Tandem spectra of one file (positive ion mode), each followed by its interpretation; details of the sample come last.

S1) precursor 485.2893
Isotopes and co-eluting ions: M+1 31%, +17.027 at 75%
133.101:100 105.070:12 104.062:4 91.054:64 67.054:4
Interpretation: Fragment formulas: 133.101 C10H13+, 91.054 C7H7+. [M+H]+ of C29H40O6, probably CCCc1ccc(C2OC(C(O)CO)C3OC(c4ccc(CCC)cc4)OC(CCC)C3O2)cc1. Class: Benzene and substituted derivatives. Confidence 0.86. Observed at 47 s. CE 50.
Possible structures for C29H40O6 [M+H]+ (probability): 0.86 CCCc1ccc(C2OC(C(O)CO)C3OC(c4ccc(CCC)cc4)OC(CCC)C3O2)cc1; 0.14 not listed

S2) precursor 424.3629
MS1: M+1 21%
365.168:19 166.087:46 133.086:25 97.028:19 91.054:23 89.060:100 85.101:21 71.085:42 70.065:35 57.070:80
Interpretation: Composition C22H50NO6+; not identified further. Class: Organooxygen compounds. A better scan would help confirm this. Confidence 0.96. Observed at 48 s. CE 50.

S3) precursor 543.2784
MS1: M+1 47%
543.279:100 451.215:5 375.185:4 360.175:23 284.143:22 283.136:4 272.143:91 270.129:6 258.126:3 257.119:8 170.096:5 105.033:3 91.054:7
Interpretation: Fragments: 360.175 C27H22N+, 284.143 C21H18N+, 272.143 C20H18N+. Tentative composition C40H35N2+. Confidence 0.53. Observed at 48 s. CE 50.

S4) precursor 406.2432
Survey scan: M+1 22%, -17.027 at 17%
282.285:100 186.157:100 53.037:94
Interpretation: Tentative composition C19H36NO8+. A better scan would help confirm this. Much of the strong signal is not assigned to this ion. Observed at 48 s. CE 50.

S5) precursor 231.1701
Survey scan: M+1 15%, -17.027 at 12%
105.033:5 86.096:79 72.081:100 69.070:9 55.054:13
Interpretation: Assigned ions: 86.096 C5H12N+, 72.081 C4H10N+, 69.070 C5H9+, 55.054 C4H7+. Tentatively ValylIsoleucine, CCC(C)C(NC(=O)C(N)C(C)C)C(=O)O or a related isomer (C11H22N2O3, [M+H]+). Class: Carboxylic acids and derivatives. Confidence 0.55. Observed at 48 s. CE 50.

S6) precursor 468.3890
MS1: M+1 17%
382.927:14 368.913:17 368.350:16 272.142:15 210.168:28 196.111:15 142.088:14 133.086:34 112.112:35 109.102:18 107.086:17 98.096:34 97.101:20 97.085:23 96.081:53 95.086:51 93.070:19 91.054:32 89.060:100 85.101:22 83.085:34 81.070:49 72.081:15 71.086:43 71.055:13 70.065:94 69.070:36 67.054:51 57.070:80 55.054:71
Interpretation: Tentative composition C24H54NO7+. A better scan would help confirm this. Confidence 0.77. Observed at 49 s. CE 50.

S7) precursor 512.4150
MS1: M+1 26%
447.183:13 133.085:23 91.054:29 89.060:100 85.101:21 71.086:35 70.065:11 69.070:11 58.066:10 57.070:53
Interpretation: Tentatively Dodecylheptaglycol, CCCCCCCCCCCCOCCOCCOCCOCCOCCOCCOCCO or a related isomer (C26H54O8, [M+NH4]+). Class: Organooxygen compounds. Confidence 0.50. Observed at 49 s. CE 50.
Possible structures for C26H54O8 [M+NH4]+ (probability): 0.50 Dodecylheptaglycol, CCCCCCCCCCCCOCCOCCOCCOCCOCCOCCOCCO; 0.50 not listed

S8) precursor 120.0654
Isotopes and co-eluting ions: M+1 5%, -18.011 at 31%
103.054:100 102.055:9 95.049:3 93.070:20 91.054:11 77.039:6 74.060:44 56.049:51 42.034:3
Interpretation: Mass differences fit CH2O2 to 74.060, CH2O2 + H2O to 56.049. Main product ions: 74.060 C3H8NO+, 56.049 C3H6N+. Composition C4H10NO3+; not identified further. Observed at 49 s. CE 50.

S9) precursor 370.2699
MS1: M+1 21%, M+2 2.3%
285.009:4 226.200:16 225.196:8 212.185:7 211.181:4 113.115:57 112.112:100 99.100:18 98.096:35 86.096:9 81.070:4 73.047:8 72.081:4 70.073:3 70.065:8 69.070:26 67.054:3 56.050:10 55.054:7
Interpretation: Ion C19H36N3O4+, likely [M+H]+ of C19H35N3O4; structure open. A better scan would help confirm this. Confidence 0.83. Observed at 49 s. CE 50.

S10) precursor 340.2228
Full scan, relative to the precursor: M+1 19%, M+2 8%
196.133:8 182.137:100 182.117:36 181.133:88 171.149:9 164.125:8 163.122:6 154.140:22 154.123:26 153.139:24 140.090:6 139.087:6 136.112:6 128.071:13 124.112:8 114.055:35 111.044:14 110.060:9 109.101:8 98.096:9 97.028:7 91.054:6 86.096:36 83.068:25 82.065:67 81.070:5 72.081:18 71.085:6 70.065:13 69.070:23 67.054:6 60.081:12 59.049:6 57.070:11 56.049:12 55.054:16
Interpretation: Ion C17H30N3O4+, likely [M+H]+ of C17H29N3O4; structure open. A better scan would help confirm this. Confidence 0.90. Observed at 50 s. CE 50.

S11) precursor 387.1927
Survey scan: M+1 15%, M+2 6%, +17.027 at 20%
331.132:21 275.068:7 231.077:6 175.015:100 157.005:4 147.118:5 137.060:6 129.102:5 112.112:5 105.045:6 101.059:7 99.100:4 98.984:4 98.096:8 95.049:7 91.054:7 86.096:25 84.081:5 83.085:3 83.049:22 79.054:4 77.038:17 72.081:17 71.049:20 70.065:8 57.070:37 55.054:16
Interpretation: Low-mass fragments fit 86.096 C5H12N+, 83.049 C5H7O+, 57.070 C4H9+. Possible markers: 86.096 (leucine or isoleucine immonium). Observed at 50 s. CE 50.

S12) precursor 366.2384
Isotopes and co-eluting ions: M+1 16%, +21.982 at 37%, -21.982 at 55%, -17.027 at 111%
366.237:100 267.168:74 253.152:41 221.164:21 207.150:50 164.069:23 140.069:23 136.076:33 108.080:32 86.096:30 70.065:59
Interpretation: Tentative composition C19H32N3O4+. This ion alone may not settle the call. Confidence 0.83. Observed at 51 s. CE 50.

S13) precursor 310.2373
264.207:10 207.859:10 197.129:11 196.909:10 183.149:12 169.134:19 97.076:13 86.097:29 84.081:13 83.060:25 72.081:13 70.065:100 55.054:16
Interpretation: Main product ions: 86.097 C5H12N+, 84.081 C5H10N+, 70.065 C4H8N+, 55.054 C4H7+. Tentative composition C18H32NO3+. Confidence 0.75. The spectrum may be mixed. Observed at 51 s. CE 50.

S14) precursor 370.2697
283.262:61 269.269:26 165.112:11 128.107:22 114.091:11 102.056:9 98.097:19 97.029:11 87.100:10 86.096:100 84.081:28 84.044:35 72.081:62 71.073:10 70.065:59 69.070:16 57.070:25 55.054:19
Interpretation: Ion C19H36N3O4+, likely [M+H]+ of C19H35N3O4; structure open. A better scan would help confirm this. Confidence 0.83. The spectrum may be mixed. Observed at 52 s. CE 50.

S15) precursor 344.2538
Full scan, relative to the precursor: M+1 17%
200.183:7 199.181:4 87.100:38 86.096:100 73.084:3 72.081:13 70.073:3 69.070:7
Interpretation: Assigned ions: 86.096 C5H12N+, 72.081 C4H10N+. Tentatively Leu-Ile-Val, CCC(C)C(NC(=O)C(N)CC(C)C)C(=O)NC(C(=O)O)C(C)C or a related isomer (C17H33N3O4, [M+H]+). Confidence 0.52. Observed at 52 s. CE 50.
Possible structures for C17H33N3O4 [M+H]+ (probability): 0.08 Ile-Ile-Val, CCC(C)C(N)C(=O)NC(C(=O)NC(C(=O)O)C(C)C)C(C)CC; 0.07 Leu-Ile-Val, CCC(C)C(NC(=O)C(N)CC(C)C)C(=O)NC(C(=O)O)C(C)C; 0.06 Ile-Leu-Val, CCC(C)C(N)C(=O)NC(CC(C)C)C(=O)NC(C(=O)O)C(C)C; 0.04 Leu-Leu-Val, CC(C)CC(N)C(=O)NC(CC(C)C)C(=O)NC(C(=O)O)C(C)C; 0.75 not listed

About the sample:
Organism: Escherichia coli
MS platform: Thermo Orbitrap Exploris 240
Run details: time: 0 h; material: culture supernatant; dose: 4x MIC; strain: clinical isolate
Project: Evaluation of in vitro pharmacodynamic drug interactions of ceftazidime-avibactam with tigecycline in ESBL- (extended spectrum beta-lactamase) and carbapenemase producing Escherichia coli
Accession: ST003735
